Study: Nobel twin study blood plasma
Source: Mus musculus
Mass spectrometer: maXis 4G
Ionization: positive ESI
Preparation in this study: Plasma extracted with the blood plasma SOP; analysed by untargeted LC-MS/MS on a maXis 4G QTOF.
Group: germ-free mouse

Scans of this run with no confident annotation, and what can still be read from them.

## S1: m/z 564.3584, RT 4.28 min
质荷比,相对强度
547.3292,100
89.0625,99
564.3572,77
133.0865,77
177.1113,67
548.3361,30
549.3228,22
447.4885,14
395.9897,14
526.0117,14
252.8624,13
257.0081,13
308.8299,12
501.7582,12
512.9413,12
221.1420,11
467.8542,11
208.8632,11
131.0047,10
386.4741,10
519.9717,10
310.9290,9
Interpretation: [M+NH4]+ of C24H50O13, probably dodecaethylene glycol, OCCOCCOCCOCCOCCOCCOCCOCCOCCOCCOCCOCCO.

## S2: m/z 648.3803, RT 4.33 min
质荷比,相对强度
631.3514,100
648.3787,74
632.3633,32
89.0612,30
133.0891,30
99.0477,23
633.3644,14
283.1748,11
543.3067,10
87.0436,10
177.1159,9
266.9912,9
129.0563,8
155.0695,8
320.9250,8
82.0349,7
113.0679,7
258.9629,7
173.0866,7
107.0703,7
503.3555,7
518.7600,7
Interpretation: Tentative composition C28H58NO15+. This scan alone may not settle the call.
Assigned peaks: 87.0436 C4H7O2+ | 107.0703 C4H11O3+ | 133.0891 C9H11N+• | 155.0695 C8H11O3+ | 283.1748 C12H27O7+ | 503.3555 C27H51O8+ | 543.3067 C27H45NO10+• | 631.3514 C28H55O15+ (NH3 lost) | 648.3787 precursor

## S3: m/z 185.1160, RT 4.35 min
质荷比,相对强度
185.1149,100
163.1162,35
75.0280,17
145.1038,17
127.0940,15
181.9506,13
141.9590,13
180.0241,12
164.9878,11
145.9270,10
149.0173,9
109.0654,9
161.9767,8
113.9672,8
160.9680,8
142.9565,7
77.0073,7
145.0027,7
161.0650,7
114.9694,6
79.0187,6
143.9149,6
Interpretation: Unassigned.

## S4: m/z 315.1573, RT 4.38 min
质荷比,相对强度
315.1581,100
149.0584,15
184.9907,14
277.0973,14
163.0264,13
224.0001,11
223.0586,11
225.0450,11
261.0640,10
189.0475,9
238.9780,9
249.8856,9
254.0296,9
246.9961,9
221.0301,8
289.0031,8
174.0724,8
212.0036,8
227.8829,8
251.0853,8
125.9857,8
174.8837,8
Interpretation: Tentative composition C17H24NaO4+. This ion alone may not settle the call.

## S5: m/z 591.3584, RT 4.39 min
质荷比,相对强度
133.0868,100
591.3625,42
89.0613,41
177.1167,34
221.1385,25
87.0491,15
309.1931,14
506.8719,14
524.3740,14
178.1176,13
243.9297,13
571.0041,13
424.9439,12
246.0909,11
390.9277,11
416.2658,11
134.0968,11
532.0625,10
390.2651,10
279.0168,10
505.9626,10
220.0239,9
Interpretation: [M+H]+ of C26H54O14, probably HO-PEG13-OH, OCCOCCOCCOCCOCCOCCOCCOCCOCCOCCOCCOCCOCCO. Much of the strong signal is not assigned to this ion.

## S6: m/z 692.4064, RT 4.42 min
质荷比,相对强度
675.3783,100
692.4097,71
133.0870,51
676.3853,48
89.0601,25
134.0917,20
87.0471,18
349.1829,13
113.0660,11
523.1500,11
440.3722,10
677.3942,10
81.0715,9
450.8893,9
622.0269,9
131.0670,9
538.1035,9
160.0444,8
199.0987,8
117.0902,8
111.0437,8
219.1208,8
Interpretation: Likely formula C30H58O16 ([M+NH4]+, ion C30H62NO16+). This scan alone may not settle the call.
Possible structures for C30H58O16 [M+NH4]+ (probability): 0.07 OCCOCCOCCOCCOCCOCCOC1COC2C(OCCOCCOCCOCCOCCOCCO)COC12 (in silico) | 0.03 O=C(O)CCCCC(=O)OCCOCCOCCOCCOCCOCCOCCOCCOCCOCCOCCOCCO | 0.03 O=C(CCCCC(=O)OCCOCCOCCOCCOCCOCCO)OCCOCCOCCOCCOCCOCCO (in silico) | 0.87 not listed
Assigned peaks: 89.0601 C4H9O2+ | 111.0437 C6H7O2+ | 117.0902 C6H13O2+ | 349.1829 C26H23N+• | 675.3783 C30H59O16+ (NH3 lost) | 692.4097 precursor

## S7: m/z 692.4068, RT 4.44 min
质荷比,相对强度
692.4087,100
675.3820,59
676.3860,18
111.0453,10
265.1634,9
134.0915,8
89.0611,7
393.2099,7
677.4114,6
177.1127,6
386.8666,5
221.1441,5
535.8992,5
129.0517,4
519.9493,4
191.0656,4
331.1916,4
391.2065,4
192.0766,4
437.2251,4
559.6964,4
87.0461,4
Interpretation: Likely formula C30H58O16 ([M+NH4]+, ion C30H62NO16+). This scan alone may not settle the call.
Possible structures for C30H58O16 [M+NH4]+ (probability): 0.07 OCCOCCOCCOCCOCCOCCOC1COC2C(OCCOCCOCCOCCOCCOCCO)COC12 (in silico) | 0.03 O=C(O)CCCCC(=O)OCCOCCOCCOCCOCCOCCOCCOCCOCCOCCOCCOCCO | 0.03 O=C(CCCCC(=O)OCCOCCOCCOCCOCCOCCO)OCCOCCOCCOCCOCCOCCO (in silico) | 0.87 not listed
Assigned peaks: 177.1127 C8H17O4+ | 265.1634 C12H25O6+ | 331.1916 C20H27O4+ | 675.3820 C30H59O16+ (NH3 lost) | 692.4087 precursor

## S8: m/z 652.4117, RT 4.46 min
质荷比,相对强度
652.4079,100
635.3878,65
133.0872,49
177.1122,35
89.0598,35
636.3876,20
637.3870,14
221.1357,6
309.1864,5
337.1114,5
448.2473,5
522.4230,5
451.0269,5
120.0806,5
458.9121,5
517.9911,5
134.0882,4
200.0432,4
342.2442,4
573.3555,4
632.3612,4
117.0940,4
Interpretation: [M+NH4]+ of C28H58O15, probably HO-PEG14-OH, OCCOCCOCCOCCOCCOCCOCCOCCOCCOCCOCCOCCOCCOCCO. This scan alone may not settle the call.
Possible structures for C28H58O15 [M+NH4]+ (probability): 0.72 HO-PEG14-OH, OCCOCCOCCOCCOCCOCCOCCOCCOCCOCCOCCOCCOCCOCCO | 0.28 not listed
Assigned peaks: 89.0598 C4H9O2+ from *CCOCCO | 177.1122 C8H17O4+ from *CCOCCOCCOCCO | 309.1864 C21H25O2+ | 337.1114 C13H21O10+ | 342.2442 C22H32NO2+ | 635.3878 C28H59O15+ (NH3 lost) | 652.4079 precursor

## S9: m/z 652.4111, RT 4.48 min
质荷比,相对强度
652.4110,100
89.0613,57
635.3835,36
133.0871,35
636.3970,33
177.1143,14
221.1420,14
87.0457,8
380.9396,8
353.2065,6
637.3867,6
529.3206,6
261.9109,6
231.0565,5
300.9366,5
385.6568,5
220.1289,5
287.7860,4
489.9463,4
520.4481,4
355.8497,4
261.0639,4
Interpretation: Ion formula C28H62NO15+; adduct and structure open.

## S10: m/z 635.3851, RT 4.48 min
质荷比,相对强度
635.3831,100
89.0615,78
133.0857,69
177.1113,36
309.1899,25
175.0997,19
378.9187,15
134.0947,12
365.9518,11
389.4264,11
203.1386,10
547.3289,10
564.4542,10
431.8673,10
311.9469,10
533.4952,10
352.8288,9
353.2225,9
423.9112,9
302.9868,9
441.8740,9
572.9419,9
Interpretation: Tentative composition C28H59O15+.

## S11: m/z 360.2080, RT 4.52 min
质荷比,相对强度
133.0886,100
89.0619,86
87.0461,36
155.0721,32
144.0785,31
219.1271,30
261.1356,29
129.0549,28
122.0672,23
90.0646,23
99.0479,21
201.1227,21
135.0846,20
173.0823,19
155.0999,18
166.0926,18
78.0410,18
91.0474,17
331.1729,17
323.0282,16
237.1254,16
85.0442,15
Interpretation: Unassigned.

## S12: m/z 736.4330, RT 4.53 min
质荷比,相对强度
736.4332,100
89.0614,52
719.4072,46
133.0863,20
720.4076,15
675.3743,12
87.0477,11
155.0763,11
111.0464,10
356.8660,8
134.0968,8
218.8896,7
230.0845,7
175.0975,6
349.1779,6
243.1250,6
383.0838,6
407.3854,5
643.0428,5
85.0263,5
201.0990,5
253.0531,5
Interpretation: Precursor loses NH3 to 719.4072.

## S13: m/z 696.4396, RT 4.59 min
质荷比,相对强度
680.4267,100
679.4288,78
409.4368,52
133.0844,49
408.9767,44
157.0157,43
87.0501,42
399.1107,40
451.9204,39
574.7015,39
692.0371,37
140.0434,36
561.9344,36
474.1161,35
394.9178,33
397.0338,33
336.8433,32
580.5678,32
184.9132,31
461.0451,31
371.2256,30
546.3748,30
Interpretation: Tentative composition C30H66NO16+. This scan alone may not settle the call. Much of the strong signal is not assigned to this ion.

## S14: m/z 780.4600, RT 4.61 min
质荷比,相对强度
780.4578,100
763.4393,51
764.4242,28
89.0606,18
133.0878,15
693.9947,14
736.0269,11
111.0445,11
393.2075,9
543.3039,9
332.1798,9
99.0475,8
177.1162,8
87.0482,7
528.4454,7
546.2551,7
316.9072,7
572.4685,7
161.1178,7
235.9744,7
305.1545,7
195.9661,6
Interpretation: Not annotated.

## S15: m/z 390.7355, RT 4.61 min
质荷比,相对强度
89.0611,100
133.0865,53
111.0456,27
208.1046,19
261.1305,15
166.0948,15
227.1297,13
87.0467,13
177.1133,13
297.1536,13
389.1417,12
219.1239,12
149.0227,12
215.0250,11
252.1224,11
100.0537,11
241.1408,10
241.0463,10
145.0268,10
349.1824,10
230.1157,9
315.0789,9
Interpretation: Not annotated.
